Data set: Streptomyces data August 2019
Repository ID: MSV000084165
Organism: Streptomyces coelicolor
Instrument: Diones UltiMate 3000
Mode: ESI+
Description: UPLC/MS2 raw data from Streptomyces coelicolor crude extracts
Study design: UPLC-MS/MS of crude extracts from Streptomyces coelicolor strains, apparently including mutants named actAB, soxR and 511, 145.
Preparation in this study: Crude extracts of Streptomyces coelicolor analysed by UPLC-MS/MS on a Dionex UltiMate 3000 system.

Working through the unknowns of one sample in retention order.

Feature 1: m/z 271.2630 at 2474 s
55.0551:8[C4H7+] 57.0707:34[C4H9+] 69.0706:15[C5H9+] 71.0862:23[C5H11+] 81.0705:8[C6H9+] 83.0861:13[C6H11+] 85.1017:14[C6H13+] 95.0860:9[C7H11+] 97.1017:8[C7H13+] 103.0756:27[C5H11O2+] 117.0907:18[C6H13O2+] 182.1898:5 200.2003:100 271.2628:58[C17H35O2+ (precursor)]
ID: Ion C17H35O2+, likely [M+H]+ of C17H34O2; structure open.

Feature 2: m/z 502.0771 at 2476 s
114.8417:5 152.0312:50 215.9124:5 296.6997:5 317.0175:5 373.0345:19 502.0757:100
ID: Precursor loses C5H7NO3 to 373.0345. Candidate ion formulas, none certain: C26H16NO10+ 0.24.

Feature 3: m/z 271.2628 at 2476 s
55.0551:12[C4H7+] 57.0707:40[C4H9+] 59.0500:3 67.0549:3 69.0705:20[C5H9+] 71.0499:4[C4H7O+] 71.0862:27[C5H11+] 81.0704:8[C6H9+] 83.0861:17[C6H11+] 85.1018:12[C6H13+] 89.0601:3 95.0859:9[C7H11+] 97.0653:4[C6H9O+] 97.1014:13[C7H13+] 103.0755:38[C5H11O2+] 117.0912:18[C6H13O2+] 125.0958:3 131.1067:4 139.1110:4[C9H15O+] 182.1904:3 200.2003:100 226.2165:4 271.2621:79[C17H35O2+ (precursor)]
ID: Ion C17H35O2+, likely [M+H]+ of C17H34O2; structure open.

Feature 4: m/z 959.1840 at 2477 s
84.0447:6[C4H6NO+] 88.0397:29[C3H6NO2+] 112.0397:6[C5H6NO2+] 130.0498:66[C5H8NO3+] 190.8217:4 245.0368:4 257.0434:6 273.0193:6 287.0361:6 289.0168:7 291.0302:34 315.0305:41 317.0669:9 331.0258:19 333.0412:24 349.0371:51 351.0526:100 357.0412:15 360.0540:5 374.0671:8 375.0515:54 378.0638:40[C17H16NO7S+] 392.0797:8 393.0629:17 402.0631:17 420.0741:53[C19H18NO8S+] 421.0583:41 438.0848:90 455.0972:4 480.0955:36 508.3813:4 684.6068:5 698.8591:5 752.2682:4
ID: Ion C42H43N2O20S2+, likely [2M+H]+ of C21H21NO10S; structure open. Another ion of the same compound would help confirm this.

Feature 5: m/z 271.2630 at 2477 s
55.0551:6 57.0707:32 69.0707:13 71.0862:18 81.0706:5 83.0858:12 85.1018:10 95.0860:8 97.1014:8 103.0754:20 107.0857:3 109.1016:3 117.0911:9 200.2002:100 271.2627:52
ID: Ion C17H35O2+, likely [M+H]+ of C17H34O2; structure open.

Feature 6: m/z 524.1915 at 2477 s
62.9515:5 64.0721:4 95.0372:6 122.0961:8[C8H12N+] 128.1108:5 134.0958:5[C9H12N+] 150.0907:88[C9H12NO+] 151.0387:47[C8H7O3+] 162.0912:50[C10H12NO+] 165.0547:21[C9H9O3+] 167.1803:6 188.1061:62[C12H14NO+] 193.0498:6[C10H9O4+] 217.0502:6[C12H9O4+] 339.0854:31[C19H15O6+] 357.0398:7 382.1260:11[C21H20NO6+] 488.1708:38[C28H26NO7+] 506.1794:100[C28H28NO8+]
ID: Tentative composition C28H30NO9+.

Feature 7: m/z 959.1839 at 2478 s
79.9771:4 84.0451:6[C4H6NO+] 88.0400:34[C3H6NO2+] 112.0395:8[C5H6NO2+] 130.0496:67[C5H8NO3+] 222.0797:4[C8H16NO4S+] 257.0448:9 287.0359:7 289.0140:10 291.0313:37 297.0196:6 303.0307:6 315.0317:39 317.0643:17 319.7437:5 331.0257:18 333.0425:10 349.0373:39 351.0512:100 357.0403:7 361.0384:6 375.0515:54 378.0623:32 392.0785:10 393.0621:23 402.0647:9 405.3524:6 420.0735:61 421.0582:34 434.0829:5 438.0849:99 462.0798:5 480.0963:36 518.1448:5 592.5463:5 688.5605:6
ID: Ion C42H43N2O20S2+, likely [2M+H]+ of C21H21NO10S; structure open. Another ion of the same compound would help confirm this.

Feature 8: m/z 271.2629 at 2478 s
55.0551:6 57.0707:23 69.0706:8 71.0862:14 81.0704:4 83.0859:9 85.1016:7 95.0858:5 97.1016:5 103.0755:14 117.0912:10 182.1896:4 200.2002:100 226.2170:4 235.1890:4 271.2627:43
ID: Ion C17H35O2+, likely [M+H]+ of C17H34O2; structure open.
